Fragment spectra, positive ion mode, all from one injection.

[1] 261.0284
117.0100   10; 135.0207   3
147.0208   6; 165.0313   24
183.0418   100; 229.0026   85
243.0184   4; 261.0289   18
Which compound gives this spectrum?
Likely metal adduct ion. Confidence 0.72. Observed at 2.4 min.

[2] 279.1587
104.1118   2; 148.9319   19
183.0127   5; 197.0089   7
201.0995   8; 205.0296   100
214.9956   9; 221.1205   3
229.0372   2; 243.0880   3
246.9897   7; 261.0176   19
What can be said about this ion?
Ion formula C16H23O4+; adduct and structure open. A better scan would help confirm this. Some main peaks are unassigned, so the spectrum may be mixed. Observed at 2.4 min.

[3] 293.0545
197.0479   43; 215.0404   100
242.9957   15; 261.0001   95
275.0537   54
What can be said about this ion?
Likely inorganic or metal-containing ion. A better scan would help confirm this. Confidence 0.78. Observed at 2.5 min.

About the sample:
Organism: Homo sapiens
Acquired on: LTQ Velos ETD
Method: LC-MS/MS lipidomics positive mode
Clinical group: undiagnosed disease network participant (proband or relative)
Material: blood plasma
Project: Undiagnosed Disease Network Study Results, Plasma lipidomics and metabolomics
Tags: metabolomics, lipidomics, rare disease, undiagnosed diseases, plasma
